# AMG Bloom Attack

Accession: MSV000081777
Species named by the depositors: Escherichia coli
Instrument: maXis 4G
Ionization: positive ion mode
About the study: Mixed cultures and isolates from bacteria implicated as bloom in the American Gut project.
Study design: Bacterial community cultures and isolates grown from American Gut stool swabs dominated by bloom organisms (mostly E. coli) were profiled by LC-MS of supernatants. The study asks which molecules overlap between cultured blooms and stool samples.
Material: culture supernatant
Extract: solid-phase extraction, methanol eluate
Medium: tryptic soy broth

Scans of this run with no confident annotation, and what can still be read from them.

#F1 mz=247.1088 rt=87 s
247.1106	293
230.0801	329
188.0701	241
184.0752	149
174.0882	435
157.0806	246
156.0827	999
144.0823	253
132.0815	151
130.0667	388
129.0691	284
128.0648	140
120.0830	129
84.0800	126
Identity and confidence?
The ion is C13H15N2O3+. This scan alone may not settle the call. Much of the strong signal is not assigned to this ion.

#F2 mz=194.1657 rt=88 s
194.1650	914	C11H20N3+ (precursor)
179.0529	91
178.1035	117
177.1400	999	C11H17N2+ loss of NH3
177.0579	105
153.1386	65	C9H17N2+ loss of C2H3N
153.0532	94
139.0323	65
138.0543	68
135.0952	188
125.0744	68
123.0838	77
122.0826	467
121.0742	63	C7H9N2+ loss of C4H11N
Identity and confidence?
Likely formula C11H19N3 ([M+H]+, ion C11H20N3+). This scan alone may not settle the call.

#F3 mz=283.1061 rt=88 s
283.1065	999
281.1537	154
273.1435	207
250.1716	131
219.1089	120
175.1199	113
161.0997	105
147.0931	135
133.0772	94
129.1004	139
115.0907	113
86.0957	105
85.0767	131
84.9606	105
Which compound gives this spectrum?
The ion is C14H16N2NaO3+. Another ion of the same compound would help confirm this.

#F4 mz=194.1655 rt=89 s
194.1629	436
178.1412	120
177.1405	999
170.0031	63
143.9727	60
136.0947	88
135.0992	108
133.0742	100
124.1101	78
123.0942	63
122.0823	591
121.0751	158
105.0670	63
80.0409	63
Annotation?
The ion is C11H20N3+. This scan alone may not settle the call.

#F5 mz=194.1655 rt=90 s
194.1630	999	C11H20N3+ (precursor)
179.1458	143
179.0522	251
178.1037	84
177.1372	957	C11H17N2+ loss of NH3
157.0695	104
136.1114	143	C9H14N+ loss of C2H6N2
136.0985	198
135.0428	150
130.9584	80
122.0818	157
122.0385	97
121.0779	153
98.0604	80
Annotation?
Likely formula C11H19N3 ([M+H]+, ion C11H20N3+).
Chance of each structure for C11H19N3 [M+H]+: Cc1ccc(N)c(NCCCCN)c1 (in silico), p=0.07 | 2-(aminomethyl)-N,N-dimethyl-6-propan-2-ylpyridin-4-amine, CC(C)c1cc(N(C)C)cc(CN)n1, p=0.04 | something else, p=0.89

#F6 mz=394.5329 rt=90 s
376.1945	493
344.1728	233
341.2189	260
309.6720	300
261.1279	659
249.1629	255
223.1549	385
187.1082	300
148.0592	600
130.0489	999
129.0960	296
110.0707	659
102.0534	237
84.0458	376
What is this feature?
Low-mass fragments fit 102.0534 C4H8NO2+, 84.0458 C4H6NO+. No formula scored well. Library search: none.

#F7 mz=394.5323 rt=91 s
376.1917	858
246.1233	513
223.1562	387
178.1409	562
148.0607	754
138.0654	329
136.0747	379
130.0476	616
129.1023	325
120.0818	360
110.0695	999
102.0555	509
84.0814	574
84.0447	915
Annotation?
Low-mass fragments fit 102.0555 C4H8NO2+, 84.0814 C5H10N+, 84.0447 C4H6NO+. No formula scored well. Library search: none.

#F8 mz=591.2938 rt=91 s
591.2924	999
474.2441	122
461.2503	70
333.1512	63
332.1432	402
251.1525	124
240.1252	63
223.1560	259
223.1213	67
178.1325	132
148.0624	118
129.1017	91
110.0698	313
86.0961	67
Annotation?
Low-mass fragments fit 86.0961 C5H12N+. No formula scored well. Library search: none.

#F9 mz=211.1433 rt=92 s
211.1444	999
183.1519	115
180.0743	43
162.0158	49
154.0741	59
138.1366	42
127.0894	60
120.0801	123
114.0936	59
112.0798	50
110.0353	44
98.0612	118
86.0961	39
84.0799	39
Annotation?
Tentatively Cyclo(proline-leucine), CC(C)CC1NC(=O)C2CCCN2C1=O or a related isomer (C11H18N2O2, [M+H]+).

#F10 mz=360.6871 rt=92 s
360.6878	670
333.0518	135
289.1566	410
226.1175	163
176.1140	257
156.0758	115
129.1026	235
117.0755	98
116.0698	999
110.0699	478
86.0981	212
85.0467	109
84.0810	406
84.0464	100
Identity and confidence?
Low-mass fragments fit 116.0698 C5H10NO2+, 84.0810 C5H10N+. No formula scored well. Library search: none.

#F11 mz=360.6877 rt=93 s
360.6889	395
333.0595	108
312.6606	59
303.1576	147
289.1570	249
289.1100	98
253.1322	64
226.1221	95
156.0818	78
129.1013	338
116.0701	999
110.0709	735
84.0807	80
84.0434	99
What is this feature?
Low-mass fragments fit 116.0701 C5H10NO2+, 84.0807 C5H10N+. No formula scored well. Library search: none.

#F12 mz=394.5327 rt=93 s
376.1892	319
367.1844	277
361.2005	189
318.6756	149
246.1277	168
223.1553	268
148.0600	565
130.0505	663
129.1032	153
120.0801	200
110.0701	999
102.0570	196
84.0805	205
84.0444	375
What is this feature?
Low-mass fragments fit 129.1032 C6H13N2O+, 84.0805 C5H10N+, 84.0444 C4H6NO+. No formula scored well. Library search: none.

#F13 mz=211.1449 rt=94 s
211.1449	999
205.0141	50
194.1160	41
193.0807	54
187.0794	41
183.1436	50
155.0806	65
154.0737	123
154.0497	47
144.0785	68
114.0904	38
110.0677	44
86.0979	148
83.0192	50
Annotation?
Tentatively Cyclo(proline-leucine), CC(C)CC1NC(=O)C2CCCN2C1=O or a related isomer (C11H18N2O2, [M+H]+).

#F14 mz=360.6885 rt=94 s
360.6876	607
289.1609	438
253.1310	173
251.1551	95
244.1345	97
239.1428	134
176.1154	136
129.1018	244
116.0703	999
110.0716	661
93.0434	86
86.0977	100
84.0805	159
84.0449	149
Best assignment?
Low-mass fragments fit 116.0703 C5H10NO2+, 86.0977 C5H12N+, 84.0805 C5H10N+, 84.0449 C4H6NO+. No formula scored well. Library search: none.

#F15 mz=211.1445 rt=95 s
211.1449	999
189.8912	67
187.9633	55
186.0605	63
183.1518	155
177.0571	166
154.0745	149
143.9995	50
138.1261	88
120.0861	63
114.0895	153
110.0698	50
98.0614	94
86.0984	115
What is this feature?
Best ion formula, uncertain: C11H19N2O2+.
